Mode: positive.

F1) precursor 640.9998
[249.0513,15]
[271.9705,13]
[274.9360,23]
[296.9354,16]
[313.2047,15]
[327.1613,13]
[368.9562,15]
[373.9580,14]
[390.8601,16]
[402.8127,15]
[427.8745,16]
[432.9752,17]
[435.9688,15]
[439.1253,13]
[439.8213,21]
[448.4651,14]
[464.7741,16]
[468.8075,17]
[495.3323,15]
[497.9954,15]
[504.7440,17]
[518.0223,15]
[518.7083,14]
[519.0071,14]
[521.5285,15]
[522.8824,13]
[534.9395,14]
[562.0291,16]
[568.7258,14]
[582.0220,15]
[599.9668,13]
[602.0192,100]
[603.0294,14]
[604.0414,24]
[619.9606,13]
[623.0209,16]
Reads as inorganic or metal-containing ion. Confidence 0.65. Observed at 9 s.

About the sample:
Organism: Rattus norvegicus
MS platform: maXis
Material: feces
Method: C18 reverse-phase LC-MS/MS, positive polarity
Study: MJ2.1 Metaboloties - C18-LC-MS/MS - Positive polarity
